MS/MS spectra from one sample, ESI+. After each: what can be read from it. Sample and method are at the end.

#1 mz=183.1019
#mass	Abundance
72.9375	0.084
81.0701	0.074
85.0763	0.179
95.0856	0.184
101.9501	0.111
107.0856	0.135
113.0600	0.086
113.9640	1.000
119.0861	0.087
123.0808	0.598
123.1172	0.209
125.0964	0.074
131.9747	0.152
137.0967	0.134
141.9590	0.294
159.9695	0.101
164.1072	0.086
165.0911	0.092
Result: C10H15O3+; most likely C10H14O3 as [M+H]+. No structure assigned. RT = 178 s

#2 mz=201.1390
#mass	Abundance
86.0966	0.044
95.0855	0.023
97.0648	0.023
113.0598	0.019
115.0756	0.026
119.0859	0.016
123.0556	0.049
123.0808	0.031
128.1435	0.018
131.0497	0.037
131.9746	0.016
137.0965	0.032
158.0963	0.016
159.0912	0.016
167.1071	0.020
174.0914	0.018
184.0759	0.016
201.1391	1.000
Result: Precursor loses C3H6 to 159.0912. Fragments with one fitting formula: 158.0963 C11H12N+, 119.0859 C9H11+, 95.0855 C7H11+. No formula scored well. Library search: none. RT = 180 s

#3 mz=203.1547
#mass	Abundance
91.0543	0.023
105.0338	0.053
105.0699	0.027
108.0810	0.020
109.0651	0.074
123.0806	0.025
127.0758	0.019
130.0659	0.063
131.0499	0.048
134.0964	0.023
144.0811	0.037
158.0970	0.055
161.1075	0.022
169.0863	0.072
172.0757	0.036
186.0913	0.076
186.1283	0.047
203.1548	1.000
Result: Best ion formula, uncertain: C13H19N2+. A better scan would help confirm this. RT = 182 s

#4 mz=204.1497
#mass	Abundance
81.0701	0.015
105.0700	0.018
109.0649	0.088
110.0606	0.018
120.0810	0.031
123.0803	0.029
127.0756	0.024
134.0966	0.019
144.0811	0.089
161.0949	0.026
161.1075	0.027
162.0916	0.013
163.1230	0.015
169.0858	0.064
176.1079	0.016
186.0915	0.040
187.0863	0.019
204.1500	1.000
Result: Fragments with one fitting formula: 163.1230 C10H15N2+, 161.1075 C10H13N2+, 144.0811 C10H10N+, 134.0966 C9H12N+, 120.0810 C8H10N+, 105.0700 C8H9+, 81.0701 C6H9+. Possible markers: 120.0810 (phenylalanine immonium). No formula scored well. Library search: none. RT = 182 s

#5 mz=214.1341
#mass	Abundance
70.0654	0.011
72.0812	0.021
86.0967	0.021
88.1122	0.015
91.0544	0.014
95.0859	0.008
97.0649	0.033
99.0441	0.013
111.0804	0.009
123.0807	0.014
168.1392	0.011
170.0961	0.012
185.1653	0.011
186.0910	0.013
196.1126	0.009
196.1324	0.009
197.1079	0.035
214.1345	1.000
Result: Best ion formula, uncertain: C13H16N3+. A better scan would help confirm this. RT = 182 s

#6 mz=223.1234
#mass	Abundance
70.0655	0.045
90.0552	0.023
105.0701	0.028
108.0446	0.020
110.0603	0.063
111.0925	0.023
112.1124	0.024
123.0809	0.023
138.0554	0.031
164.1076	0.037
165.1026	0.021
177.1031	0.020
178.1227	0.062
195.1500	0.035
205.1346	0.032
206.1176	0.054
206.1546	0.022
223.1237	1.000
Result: Fragments with one fitting formula: 105.0701 C8H9+, 90.0552 C3H8NO2+, 70.0655 C4H8N+. Possible markers: 70.0655 (proline immonium). No formula scored well. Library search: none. RT = 182 s

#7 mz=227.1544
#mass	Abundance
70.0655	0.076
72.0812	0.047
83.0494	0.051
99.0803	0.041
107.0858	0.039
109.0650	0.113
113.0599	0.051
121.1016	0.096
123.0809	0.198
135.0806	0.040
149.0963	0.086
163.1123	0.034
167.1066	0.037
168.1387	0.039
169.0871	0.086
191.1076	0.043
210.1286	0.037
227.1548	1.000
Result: Best ion formula, uncertain: C15H19N2+. A better scan would help confirm this. RT = 183 s

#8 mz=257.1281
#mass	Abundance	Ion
70.0655	0.024	C4H8N+ (C11H9NO2 lost)
86.0966	0.040	C5H12N+ (C10H5NO2 lost)
97.0648	0.033	C6H9O+ (C9H8N2O lost)
98.0602	0.029	C5H8NO+ (C10H9NO lost)
101.0598	0.040	C5H9O2+ (C10H8N2 lost)
121.1012	0.025	C9H13+ (C6H4N2O2 lost)
123.0807	0.033	C8H11O+ (C7H6N2O lost)
137.0962	0.043	C9H13O+ (C6H4N2O lost)
143.1185	0.024
161.0710	0.051	C9H9N2O+ (C6H8O lost)
179.0820	0.504	C9H11N2O2+ (C6H6 lost)
181.0858	0.025
197.1293	0.054
213.1030	0.026	C13H13N2O+ (C2H4O lost)
239.1183	0.047	C15H15N2O+ (H2O lost)
239.1542	0.023
241.0980	0.046	C14H13N2O2+ (CH4 lost)
257.1288	1.000	C15H17N2O2+ (precursor)
Result: Best ion formula, uncertain: C15H17N2O2+. RT = 183 s

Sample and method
Species: Homo sapiens
Mass spectrometer: Q Exactive
This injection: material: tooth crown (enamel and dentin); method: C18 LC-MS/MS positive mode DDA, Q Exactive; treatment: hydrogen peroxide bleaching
Data set: phase 3 300 human teeth samples
